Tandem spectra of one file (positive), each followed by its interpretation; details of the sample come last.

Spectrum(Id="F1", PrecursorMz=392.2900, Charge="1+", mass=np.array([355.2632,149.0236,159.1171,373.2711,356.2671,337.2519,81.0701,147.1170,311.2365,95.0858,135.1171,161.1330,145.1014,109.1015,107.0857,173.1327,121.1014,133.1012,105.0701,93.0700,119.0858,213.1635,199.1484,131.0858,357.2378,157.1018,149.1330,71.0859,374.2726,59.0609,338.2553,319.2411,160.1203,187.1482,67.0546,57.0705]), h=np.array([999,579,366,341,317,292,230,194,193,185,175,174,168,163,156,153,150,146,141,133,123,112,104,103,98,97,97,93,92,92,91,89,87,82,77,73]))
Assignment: Best ion formula, uncertain: C24H39O4+. The selected precursor is its M+1 isotope peak. Confidence 0.57. Retention 237 s.

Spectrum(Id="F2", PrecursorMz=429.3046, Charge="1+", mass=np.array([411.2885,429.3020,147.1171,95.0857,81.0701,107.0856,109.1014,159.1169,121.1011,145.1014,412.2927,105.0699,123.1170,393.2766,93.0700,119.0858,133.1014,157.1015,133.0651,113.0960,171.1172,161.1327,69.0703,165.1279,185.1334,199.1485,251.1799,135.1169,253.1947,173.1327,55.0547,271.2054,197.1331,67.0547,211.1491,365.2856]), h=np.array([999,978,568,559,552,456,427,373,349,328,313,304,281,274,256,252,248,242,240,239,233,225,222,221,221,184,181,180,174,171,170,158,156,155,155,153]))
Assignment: Low-mass fragments fit 173.1327 C13H17+, 171.1172 C13H15+, 165.1279 C11H17O+, 161.1327 C12H17+, 159.1169 C12H15+, 157.1015 C12H13+, 147.1171 C11H15+, 145.1014 C11H13+, 135.1169 C10H15+, 133.1014 C10H13+, 123.1170 C9H15+, 121.1011 C9H13+, 119.0858 C9H11+, 109.1014 C8H13+, 107.0856 C8H11+, 105.0699 C8H9+, 95.0857 C7H11+, 93.0700 C7H9+, 81.0701 C6H9+, 69.0703 C5H9+, 67.0547 C5H7+, 55.0547 C4H7+. Retention 240 s.

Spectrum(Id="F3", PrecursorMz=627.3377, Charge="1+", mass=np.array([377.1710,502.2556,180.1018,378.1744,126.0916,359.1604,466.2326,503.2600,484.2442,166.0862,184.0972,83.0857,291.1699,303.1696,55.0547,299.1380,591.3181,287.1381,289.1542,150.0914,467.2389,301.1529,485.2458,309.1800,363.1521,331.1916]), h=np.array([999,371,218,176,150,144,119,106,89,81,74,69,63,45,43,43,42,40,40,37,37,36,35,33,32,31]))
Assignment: Best ion formula, uncertain: C33H47N4O8+. Confidence 0.63. Retention 220 s.
Peaks: 591.3181 C33H43N4O6+ loss of 2 H2O | 502.2556 C26H36N3O7+ | 484.2442 C26H34N3O6+ | 466.2326 C26H32N3O5+ | 377.1710 C19H25N2O6+ | 359.1604 C19H23N2O5+ | 303.1696 C17H23N2O3+ | 299.1380 C17H19N2O3+ | 291.1699 C16H23N2O3+ | 287.1381 C16H19N2O3+ | 184.0972 C9H14NO3+ | 180.1018 C10H14NO2+ | 166.0862 C9H12NO2+ | 126.0916 C7H12NO+ | 83.0857 C6H11+ | 55.0547 C4H7+

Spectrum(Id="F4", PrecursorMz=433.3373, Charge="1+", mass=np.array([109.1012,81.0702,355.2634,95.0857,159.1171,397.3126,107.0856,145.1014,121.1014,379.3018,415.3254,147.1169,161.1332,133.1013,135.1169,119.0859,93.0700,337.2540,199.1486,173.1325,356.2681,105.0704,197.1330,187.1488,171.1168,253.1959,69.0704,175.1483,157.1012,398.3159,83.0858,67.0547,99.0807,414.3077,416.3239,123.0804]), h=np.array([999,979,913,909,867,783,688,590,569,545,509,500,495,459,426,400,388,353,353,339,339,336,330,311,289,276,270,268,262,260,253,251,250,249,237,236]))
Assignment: Precursor loses H2O to 415.3254. Low-mass fragments fit 173.1325 C13H17+, 171.1168 C13H15+, 161.1332 C12H17+, 159.1171 C12H15+, 157.1012 C12H13+, 147.1169 C11H15+, 145.1014 C11H13+, 135.1169 C10H15+, 133.1013 C10H13+, 121.1014 C9H13+, 119.0859 C9H11+, 109.1012 C8H13+, 107.0856 C8H11+, 105.0704 C8H9+, 95.0857 C7H11+, 93.0700 C7H9+, 83.0858 C6H11+, 81.0702 C6H9+, 69.0704 C5H9+, 67.0547 C5H7+. Retention 230 s.

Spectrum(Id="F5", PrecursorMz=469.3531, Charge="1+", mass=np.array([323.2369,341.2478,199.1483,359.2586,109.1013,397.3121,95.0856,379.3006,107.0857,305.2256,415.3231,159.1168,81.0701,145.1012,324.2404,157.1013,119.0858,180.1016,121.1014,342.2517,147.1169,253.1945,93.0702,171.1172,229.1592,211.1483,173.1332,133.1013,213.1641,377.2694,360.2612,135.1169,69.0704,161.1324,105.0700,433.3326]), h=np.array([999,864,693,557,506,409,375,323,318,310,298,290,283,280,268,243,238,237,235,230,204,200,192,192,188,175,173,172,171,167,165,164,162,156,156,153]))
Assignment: C27H49O6+; most likely C27H48O6 as [M+H]+. No structure assigned. Class: Steroids and steroid derivatives. A better scan would help confirm this. Confidence 0.83. Retention 228 s.
Peaks: 433.3326 C27H45O4+ loss of 2 H2O | 415.3231 C27H43O3+ loss of 3 H2O | 397.3121 C27H41O2+ loss of H8O4 | 379.3006 C27H39O+ loss of H10O5 | 253.1945 C19H25+ | 229.1592 C16H21O+ | 213.1641 C16H21+ | 211.1483 C16H19+ | 199.1483 C15H19+ | 173.1332 C13H17+ | 171.1172 C13H15+ | 161.1324 C12H17+ | 159.1168 C12H15+ | 157.1013 C12H13+ | 147.1169 C11H15+ | 145.1012 C11H13+ | 135.1169 C10H15+ | 133.1013 C10H13+ | 121.1014 C9H13+ | 119.0858 C9H11+ | 109.1013 C8H13+ | 107.0857 C8H11+ | 105.0700 C8H9+ | 95.0856 C7H11+ | 93.0702 C7H9+ | 81.0701 C6H9+ | 69.0704 C5H9+

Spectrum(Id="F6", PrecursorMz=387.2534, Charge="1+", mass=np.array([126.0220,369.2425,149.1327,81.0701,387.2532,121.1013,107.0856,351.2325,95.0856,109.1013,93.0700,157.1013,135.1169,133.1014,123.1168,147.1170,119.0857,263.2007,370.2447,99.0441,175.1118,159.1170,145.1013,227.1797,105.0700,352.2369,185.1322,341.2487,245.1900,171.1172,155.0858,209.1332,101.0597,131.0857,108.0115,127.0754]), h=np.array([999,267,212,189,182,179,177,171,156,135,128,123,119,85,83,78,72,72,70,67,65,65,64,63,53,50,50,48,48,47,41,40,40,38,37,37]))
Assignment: Composition C24H35O4+; not identified further. Class: Steroids and steroid derivatives. Confidence 0.91. Retention 219 s.
Peaks: 387.2532 precursor | 369.2425 C24H33O3+ loss of H2O | 351.2325 C24H31O2+ loss of 2 H2O | 341.2487 C23H33O2+ loss of CH2O2 | 263.2007 C17H27O2+ | 245.1900 C17H25O+ | 227.1797 C17H23+ | 209.1332 C16H17+ | 185.1322 C14H17+ | 175.1118 C12H15O+ | 171.1172 C13H15+ | 159.1170 C12H15+ | 157.1013 C12H13+ | 155.0858 C12H11+ | 149.1327 C11H17+ | 147.1170 C11H15+ | 145.1013 C11H13+ | 135.1169 C10H15+ | 133.1014 C10H13+ | 123.1168 C9H15+ | 121.1013 C9H13+ | 119.0857 C9H11+ | 109.1013 C8H13+ | 107.0856 C8H11+ | 105.0700 C8H9+ | 99.0441 C5H7O2+ | 95.0856 C7H11+ | 93.0700 C7H9+ | 81.0701 C6H9+

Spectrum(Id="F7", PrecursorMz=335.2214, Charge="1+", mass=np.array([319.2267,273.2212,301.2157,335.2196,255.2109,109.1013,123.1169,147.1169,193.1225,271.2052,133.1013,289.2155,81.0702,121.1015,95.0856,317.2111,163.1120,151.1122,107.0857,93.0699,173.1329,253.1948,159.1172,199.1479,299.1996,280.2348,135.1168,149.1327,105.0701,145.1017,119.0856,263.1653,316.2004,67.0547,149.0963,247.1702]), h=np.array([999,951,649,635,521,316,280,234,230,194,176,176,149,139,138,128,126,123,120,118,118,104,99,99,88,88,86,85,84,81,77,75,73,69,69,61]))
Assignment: Best ion formula, uncertain: C18H32NaO4+. Retention 263 s.

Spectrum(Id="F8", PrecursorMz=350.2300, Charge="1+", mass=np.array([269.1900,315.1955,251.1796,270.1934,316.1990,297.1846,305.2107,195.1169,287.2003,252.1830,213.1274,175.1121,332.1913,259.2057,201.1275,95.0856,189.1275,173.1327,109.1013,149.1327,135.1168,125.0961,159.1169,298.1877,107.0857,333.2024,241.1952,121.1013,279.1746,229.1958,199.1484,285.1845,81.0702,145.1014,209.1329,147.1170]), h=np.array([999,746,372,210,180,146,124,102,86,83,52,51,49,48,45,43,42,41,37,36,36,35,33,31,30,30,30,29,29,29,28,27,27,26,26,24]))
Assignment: Tentatively CC(C)(O)c1ccc2c(c1)C(O)CC1C(C)(C(=O)O)CCCC21C or a related isomer (C20H28O4, [M+NH4]+). Confidence 0.64. Retention 240 s.
Peaks: 315.1955 C20H27O3+ loss of H2O + NH3 | 305.2107 C19H29O3+ loss of CH3NO | 297.1846 C20H25O2+ loss of 2 H2O + NH3 | 287.2003 C19H27O2+ loss of CH5NO2 | 269.1900 C19H25O+ loss of CH7NO3 | 259.2057 C18H27O+ loss of C2H5NO3 | 251.1796 C19H23+ loss of CH9NO4 | 201.1275 C14H17O+ | 189.1275 C13H17O+ | 175.1121 C12H15O+ | 173.1327 C13H17+ | 95.0856 C7H11+
Candidates for C20H28O4 [M+NH4]+, with the chance of each: CC(C)(O)c1ccc2c(c1)C(O)CC1C(C)(C(=O)O)CCCC21C (0.28) | CC(CO)c1ccc2c(c1)C(O)CC1C(C)(C(=O)O)CCCC21C (0.12) | 1beta,7beta-Dihydroxydehydroabietic acid, CC(C)c1ccc2c(c1)C(O)CC1C(C)(C(=O)O)CCC(O)C21C (0.05) | CC(C)(O)c1ccc2c(c1)CCC1C(C)(C(=O)O)CCC(O)C21C (0.03) | CC(O)(CO)c1ccc2c(c1)CCC1C(C)(C(=O)O)CCCC21C (0.03) | other (0.49)

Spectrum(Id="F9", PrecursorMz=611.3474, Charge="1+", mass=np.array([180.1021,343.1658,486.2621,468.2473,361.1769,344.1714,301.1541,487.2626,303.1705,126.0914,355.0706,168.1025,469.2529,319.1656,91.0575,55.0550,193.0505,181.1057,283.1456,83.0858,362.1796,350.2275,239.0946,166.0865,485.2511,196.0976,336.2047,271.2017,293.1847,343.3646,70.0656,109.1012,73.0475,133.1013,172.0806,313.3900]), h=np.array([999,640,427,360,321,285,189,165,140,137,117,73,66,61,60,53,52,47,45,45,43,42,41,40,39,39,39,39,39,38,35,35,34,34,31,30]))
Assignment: C33H47N4O7+; most likely C33H46N4O7 as [M+H]+. No structure assigned. A better scan would help confirm this. Confidence 0.84. Retention 243 s.
Peaks: 468.2473 C26H34N3O5+ | 361.1769 C19H25N2O5+ | 355.0706 C18H13NO7+• | 350.2275 C15H32N3O6+ | 343.1658 C19H23N2O4+ | 319.1656 C17H23N2O4+ | 303.1705 C17H23N2O3+ | 301.1541 C17H21N2O3+ | 283.1456 C17H19N2O2+ | 180.1021 C10H14NO2+ | 168.1025 C9H14NO2+ | 126.0914 C7H12NO+ | 83.0858 C6H11+ | 55.0550 C4H7+

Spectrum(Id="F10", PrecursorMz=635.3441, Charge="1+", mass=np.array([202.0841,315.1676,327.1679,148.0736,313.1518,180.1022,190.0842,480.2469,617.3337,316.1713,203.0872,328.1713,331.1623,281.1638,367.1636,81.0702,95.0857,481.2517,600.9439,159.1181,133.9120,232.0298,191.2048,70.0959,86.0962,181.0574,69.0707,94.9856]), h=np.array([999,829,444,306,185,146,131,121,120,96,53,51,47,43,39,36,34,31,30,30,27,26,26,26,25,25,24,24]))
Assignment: Best ion formula, uncertain: C33H48N4NaO7+. Confidence 0.69. Retention 245 s.
Peaks: 617.3337 C33H46N4NaO6+ loss of H2O | 202.0841 C10H13NNaO2+ | 190.0842 C9H13NNaO2+ | 180.1022 C10H14NO2+ | 148.0736 C7H11NNaO+

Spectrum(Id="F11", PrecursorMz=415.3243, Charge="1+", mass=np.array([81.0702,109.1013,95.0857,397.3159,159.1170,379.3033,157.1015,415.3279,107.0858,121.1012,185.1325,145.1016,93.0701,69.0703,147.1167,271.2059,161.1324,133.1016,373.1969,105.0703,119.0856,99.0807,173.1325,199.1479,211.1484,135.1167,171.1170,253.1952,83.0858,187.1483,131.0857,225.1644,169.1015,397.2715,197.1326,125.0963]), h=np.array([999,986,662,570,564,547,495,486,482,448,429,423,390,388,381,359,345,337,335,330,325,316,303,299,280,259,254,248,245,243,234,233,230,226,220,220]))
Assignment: Ranked ion formulas (unconfirmed): C24H47O3S+ (score 0.58, explains 91%). Under C24H47O3S+: fragment formulas: 397.3159 C24H45O2S+, 379.3033 C24H43OS+, 199.1479 C15H19+, 187.1483 C14H19+, 185.1325 C14H17+, 173.1325 C13H17+, 171.1170 C13H15+, 161.1324 C12H17+, 159.1170 C12H15+, 157.1015 C12H13+, 147.1167 C11H15+, 145.1016 C11H13+, 135.1167 C10H15+, 133.1016 C10H13+, 131.0857 C10H11+, 125.0963 C8H13O+, 121.1012 C9H13+, 119.0856 C9H11+, 109.1013 C8H13+, 107.0858 C8H11+, 105.0703 C8H9+, 99.0807 C6H11O+, 95.0857 C7H11+, 93.0701 C7H9+, 83.0858 C6H11+, 81.0702 C6H9+, 69.0703 C5H9+. Precursor loses H2O to 397.3159, 2 H2O to 379.3033. Retention 221 s.

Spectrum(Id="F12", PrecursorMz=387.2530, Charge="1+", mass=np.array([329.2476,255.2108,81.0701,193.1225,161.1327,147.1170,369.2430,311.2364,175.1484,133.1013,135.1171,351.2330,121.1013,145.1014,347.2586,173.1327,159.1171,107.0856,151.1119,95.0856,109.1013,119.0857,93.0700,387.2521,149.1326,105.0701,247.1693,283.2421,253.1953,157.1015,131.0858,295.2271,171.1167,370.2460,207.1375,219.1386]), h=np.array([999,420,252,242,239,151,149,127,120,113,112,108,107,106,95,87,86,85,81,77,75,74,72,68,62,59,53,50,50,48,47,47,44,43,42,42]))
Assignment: Composition C24H35O4+; not identified further. Class: Steroids and steroid derivatives. A better scan would help confirm this. Confidence 0.97. Retention 236 s.
Peaks: 387.2521 precursor | 369.2430 C24H33O3+ loss of H2O | 351.2330 C24H31O2+ loss of 2 H2O | 329.2476 C22H33O2+ loss of C2H2O2 | 311.2364 C22H31O+ loss of C2H4O3 | 295.2271 C18H31O3+ loss of C6H4O | 283.2421 C21H31+ | 255.2108 C19H27+ | 253.1953 C19H25+ | 247.1693 C16H23O2+ | 219.1386 C14H19O2+ | 207.1375 C13H19O2+ | 193.1225 C12H17O2+ | 175.1484 C13H19+ | 173.1327 C13H17+ | 171.1167 C13H15+ | 161.1327 C12H17+ | 159.1171 C12H15+ | 157.1015 C12H13+ | 151.1119 C10H15O+ | 149.1326 C11H17+ | 147.1170 C11H15+ | 145.1014 C11H13+ | 135.1171 C10H15+ | 133.1013 C10H13+ | 131.0858 C10H11+ | 121.1013 C9H13+ | 119.0857 C9H11+ | 109.1013 C8H13+ | 107.0856 C8H11+ | 105.0701 C8H9+ | 95.0856 C7H11+ | 93.0700 C7H9+ | 81.0701 C6H9+

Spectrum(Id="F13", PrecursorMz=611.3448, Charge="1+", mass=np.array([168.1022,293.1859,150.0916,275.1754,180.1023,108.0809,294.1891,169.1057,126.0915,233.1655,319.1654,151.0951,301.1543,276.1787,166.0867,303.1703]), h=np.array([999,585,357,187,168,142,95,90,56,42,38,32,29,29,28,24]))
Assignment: Best ion formula, uncertain: C33H47N4O7+. A better scan would help confirm this. Confidence 0.81. Retention 231 s.
Peaks: 293.1859 C16H25N2O3+ | 275.1754 C16H23N2O2+ | 233.1655 C14H21N2O+ | 180.1023 C10H14NO2+ | 168.1022 C9H14NO2+ | 150.0916 C9H12NO+ | 126.0915 C7H12NO+ | 108.0809 C7H10N+

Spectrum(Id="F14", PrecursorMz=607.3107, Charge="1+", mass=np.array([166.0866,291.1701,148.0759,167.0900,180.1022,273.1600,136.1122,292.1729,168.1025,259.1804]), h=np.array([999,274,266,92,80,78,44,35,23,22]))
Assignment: Best ion formula, uncertain: C33H43N4O7+. Class: Tetrapyrroles and derivatives. Confidence 0.88. Retention 230 s.
Peaks: 291.1701 C16H23N2O3+ | 273.1600 C16H21N2O2+ | 180.1022 C10H14NO2+ | 166.0866 C9H12NO2+ | 148.0759 C9H10NO+ | 136.1122 C9H14N+

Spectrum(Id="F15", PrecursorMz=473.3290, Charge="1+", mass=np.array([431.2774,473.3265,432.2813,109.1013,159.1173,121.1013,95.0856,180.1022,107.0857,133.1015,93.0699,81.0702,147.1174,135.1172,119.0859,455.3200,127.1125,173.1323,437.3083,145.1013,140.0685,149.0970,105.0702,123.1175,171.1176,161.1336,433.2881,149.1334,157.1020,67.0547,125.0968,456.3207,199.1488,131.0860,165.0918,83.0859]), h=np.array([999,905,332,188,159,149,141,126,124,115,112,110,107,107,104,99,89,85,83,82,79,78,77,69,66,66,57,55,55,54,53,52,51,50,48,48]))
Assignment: Best ion formula, uncertain: C29H45O5+. A better scan would help confirm this. Confidence 0.73. Retention 232 s.
Peaks: 473.3265 precursor | 437.3083 C29H41O3+ loss of 2 H2O | 431.2774 C26H39O5+ loss of C3H6 | 199.1488 C15H19+ | 173.1323 C13H17+ | 171.1176 C13H15+ | 165.0918 C10H13O2+ | 161.1336 C12H17+ | 159.1173 C12H15+ | 157.1020 C12H13+ | 149.1334 C11H17+ | 149.0970 C10H13O+ | 147.1174 C11H15+ | 145.1013 C11H13+ | 135.1172 C10H15+ | 133.1015 C10H13+ | 131.0860 C10H11+ | 127.1125 C8H15O+ | 125.0968 C8H13O+ | 123.1175 C9H15+ | 121.1013 C9H13+ | 119.0859 C9H11+ | 109.1013 C8H13+ | 107.0857 C8H11+ | 105.0702 C8H9+ | 95.0856 C7H11+ | 93.0699 C7H9+ | 83.0859 C6H11+ | 81.0702 C6H9+ | 67.0547 C5H7+

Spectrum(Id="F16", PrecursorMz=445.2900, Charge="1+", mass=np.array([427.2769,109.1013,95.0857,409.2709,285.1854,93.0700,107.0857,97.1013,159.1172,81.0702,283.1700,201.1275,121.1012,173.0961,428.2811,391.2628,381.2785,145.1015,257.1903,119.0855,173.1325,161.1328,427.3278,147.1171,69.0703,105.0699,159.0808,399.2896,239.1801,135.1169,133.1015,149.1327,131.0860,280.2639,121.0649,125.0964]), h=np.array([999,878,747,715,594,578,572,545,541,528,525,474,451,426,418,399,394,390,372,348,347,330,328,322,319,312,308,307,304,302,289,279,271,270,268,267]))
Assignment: Precursor loses 2 H2O to 409.2709. Low-mass fragments fit 173.1325 C13H17+, 161.1328 C12H17+, 159.1172 C12H15+, 149.1327 C11H17+, 147.1171 C11H15+, 145.1015 C11H13+, 135.1169 C10H15+, 133.1015 C10H13+, 131.0860 C10H11+, 121.1012 C9H13+, 119.0855 C9H11+, 109.1013 C8H13+, 107.0857 C8H11+, 105.0699 C8H9+, 97.1013 C7H13+, 95.0857 C7H11+, 93.0700 C7H9+, 81.0702 C6H9+, 69.0703 C5H9+. Retention 245 s.

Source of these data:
Species: Rattus norvegicus
MS platform: Q Exactive
Material: feces
Study: ONR RatStudy
MassIVE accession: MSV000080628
